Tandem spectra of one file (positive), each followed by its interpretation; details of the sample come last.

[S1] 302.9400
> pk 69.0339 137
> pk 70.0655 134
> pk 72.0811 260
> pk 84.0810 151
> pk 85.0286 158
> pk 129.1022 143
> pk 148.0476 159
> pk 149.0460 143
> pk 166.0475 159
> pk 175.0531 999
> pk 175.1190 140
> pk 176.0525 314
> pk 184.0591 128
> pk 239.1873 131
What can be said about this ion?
Small ions: 85.0286 C4H5O2+, 84.0810 C5H10N+, 72.0811 C4H10N+, 70.0655 C4H8N+, 69.0339 C4H5O+. Commonly read as 84.0810 (lysine or pipecolate immonium), though other structures fit. Retention 0.2 min.

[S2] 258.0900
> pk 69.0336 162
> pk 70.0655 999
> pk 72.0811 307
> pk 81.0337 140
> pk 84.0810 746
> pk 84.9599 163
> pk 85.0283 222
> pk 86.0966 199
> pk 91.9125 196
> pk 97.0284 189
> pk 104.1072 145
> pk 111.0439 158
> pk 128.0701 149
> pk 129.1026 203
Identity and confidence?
Ranked ion formulas (unconfirmed): C10H16N3O3S+ (score 0.09, explains 75%). Small ions: 129.1026 C6H13N2O+, 97.0284 C5H5O2+, 86.0966 C5H12N+, 85.0283 C4H5O2+, 84.0810 C5H10N+, 72.0811 C4H10N+, 70.0655 C4H8N+, 69.0336 C4H5O+. Commonly read as 86.0966 (leucine or isoleucine immonium), 84.0810 (lysine or pipecolate immonium), 70.0655 (proline immonium), though other structures fit. Retention 0.4 min.

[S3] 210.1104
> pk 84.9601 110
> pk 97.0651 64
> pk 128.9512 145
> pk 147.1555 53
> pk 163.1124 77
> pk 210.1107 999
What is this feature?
Best ion formula, uncertain: C9H17NNaO3+. This ion alone may not settle the call. Retention 2.6 min.

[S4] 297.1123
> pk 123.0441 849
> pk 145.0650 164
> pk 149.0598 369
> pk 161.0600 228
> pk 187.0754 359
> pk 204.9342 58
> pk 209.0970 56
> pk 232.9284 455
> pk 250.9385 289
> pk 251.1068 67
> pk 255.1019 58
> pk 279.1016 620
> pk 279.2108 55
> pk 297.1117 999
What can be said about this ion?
Ion C18H17O4+, likely [M+H]+ of C18H16O4; structure open. Retention 2.7 min.

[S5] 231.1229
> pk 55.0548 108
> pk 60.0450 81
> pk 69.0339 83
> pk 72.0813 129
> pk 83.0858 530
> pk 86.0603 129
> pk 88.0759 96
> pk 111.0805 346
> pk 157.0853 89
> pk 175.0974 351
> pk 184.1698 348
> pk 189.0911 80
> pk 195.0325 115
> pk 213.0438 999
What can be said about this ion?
The ion is C11H19O5+. A better scan would help confirm this. Retention 2.7 min.

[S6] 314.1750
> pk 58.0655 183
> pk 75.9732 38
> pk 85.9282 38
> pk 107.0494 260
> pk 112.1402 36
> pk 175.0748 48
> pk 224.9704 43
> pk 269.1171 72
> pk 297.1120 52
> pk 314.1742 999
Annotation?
[M]+ of C19H24NO3; a weak lead is Lotusine, COc1cc2c(cc1O)CC[N+](C)(C)C2Cc1ccc(O)cc1 or something close to it. Likely class: Isoquinolines and derivatives. Retention 2.7 min.
Chance of each structure for C19H24NO3 [M]+: 0.19 Oblongine, COc1ccc2c(c1O)C(Cc1ccc(O)cc1)[N+](C)(C)CC2; 0.14 Lotusine, COc1cc2c(cc1O)CC[N+](C)(C)C2Cc1ccc(O)cc1; 0.67 other

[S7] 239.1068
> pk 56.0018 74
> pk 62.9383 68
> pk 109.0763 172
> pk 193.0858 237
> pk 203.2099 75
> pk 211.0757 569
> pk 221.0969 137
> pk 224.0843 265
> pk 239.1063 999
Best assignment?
Best ion formula, uncertain: C16H15O2+. Retention 2.9 min.

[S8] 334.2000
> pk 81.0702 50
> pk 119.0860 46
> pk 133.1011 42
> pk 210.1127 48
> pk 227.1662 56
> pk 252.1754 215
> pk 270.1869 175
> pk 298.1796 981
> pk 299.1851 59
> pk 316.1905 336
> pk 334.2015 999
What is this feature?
Ion C19H28NO4+, likely [M+H]+ of C19H27NO4; structure open. Retention 3.1 min.
Chance of each structure for C19H27NO4 [M+H]+: 0.31 Drotebanol, COc1ccc2c(c1OC)C13CCN(C)C(C2)C1(O)CCC(O)C3; 0.69 other

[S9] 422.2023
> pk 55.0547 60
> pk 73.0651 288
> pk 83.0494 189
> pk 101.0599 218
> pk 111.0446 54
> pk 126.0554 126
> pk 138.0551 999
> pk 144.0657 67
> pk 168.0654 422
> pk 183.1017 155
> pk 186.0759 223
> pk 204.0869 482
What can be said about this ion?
Small ions: 168.0654 C8H10NO3+, 144.0657 C6H10NO3+, 138.0551 C7H8NO2+, 126.0554 C6H8NO2+, 101.0599 C5H9O2+, 83.0494 C5H7O+, 73.0651 C4H9O+, 55.0547 C4H7+. Retention 3.2 min.

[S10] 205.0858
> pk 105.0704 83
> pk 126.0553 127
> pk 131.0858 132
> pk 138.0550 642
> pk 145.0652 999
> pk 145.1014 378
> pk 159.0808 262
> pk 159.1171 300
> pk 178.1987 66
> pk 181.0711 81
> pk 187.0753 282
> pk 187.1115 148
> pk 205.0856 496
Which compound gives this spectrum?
Best ion formula, uncertain: C12H13O3+. A better scan would help confirm this. Retention 3.3 min.

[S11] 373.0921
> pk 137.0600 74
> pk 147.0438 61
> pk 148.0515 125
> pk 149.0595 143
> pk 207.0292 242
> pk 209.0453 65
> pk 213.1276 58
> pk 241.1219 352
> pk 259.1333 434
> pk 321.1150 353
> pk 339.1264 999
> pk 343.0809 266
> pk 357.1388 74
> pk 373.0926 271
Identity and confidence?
Ion C19H17O8+, likely [M+H]+ of C19H16O8; structure open. Some main peaks are unassigned, so the spectrum may be mixed. Retention 3.4 min.

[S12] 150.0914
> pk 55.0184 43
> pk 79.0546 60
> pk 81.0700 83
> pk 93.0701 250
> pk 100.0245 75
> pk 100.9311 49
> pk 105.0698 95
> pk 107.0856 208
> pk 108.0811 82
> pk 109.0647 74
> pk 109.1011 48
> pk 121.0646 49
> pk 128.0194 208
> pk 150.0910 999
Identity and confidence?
Ion C9H12NO+, likely [M+H]+ of C9H11NO; structure open. Retention 3.7 min.
Chance of each structure for C9H11NO [M+H]+: 0.05 4`-Methylacetanilide, CC(=O)Nc1ccc(C)cc1; 0.05 2`-Methylacetanilide, CC(=O)Nc1ccccc1C; 0.90 other

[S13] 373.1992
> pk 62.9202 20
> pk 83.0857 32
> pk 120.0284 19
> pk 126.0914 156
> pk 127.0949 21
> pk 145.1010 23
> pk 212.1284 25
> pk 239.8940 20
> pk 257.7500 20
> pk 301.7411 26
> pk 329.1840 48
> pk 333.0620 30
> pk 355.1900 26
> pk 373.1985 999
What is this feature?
Best ion formula, uncertain: C20H30NaO5+. A better scan would help confirm this. Retention 3.7 min.

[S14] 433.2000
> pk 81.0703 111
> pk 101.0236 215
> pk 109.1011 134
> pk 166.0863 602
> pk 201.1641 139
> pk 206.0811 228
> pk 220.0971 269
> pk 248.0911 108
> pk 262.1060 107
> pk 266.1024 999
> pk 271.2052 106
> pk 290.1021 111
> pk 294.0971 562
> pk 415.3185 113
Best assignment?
Small ions: 109.1011 C8H13+, 101.0236 C4H5O3+, 81.0703 C6H9+. Retention 4.0 min.

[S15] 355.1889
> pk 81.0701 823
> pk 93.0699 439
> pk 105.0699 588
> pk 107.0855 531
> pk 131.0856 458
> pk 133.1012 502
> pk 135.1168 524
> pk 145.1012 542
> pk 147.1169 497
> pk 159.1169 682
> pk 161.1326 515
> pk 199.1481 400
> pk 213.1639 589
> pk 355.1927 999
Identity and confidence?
Ion C20H28NaO4+, likely [M+Na]+ of C20H28O4; structure open. Retention 4.4 min.

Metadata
Organism: Rattus norvegicus
Acquired on: Q Exactive
Study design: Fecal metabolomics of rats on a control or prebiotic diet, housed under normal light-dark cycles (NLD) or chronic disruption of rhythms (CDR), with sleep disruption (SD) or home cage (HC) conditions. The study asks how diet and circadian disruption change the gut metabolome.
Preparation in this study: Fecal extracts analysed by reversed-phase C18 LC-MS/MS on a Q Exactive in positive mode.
Material: feces
Setting: chronic disruption of rhythms
Treatment: prebiotic diet
Study: ONR Primary - Rat - fecal
MassIVE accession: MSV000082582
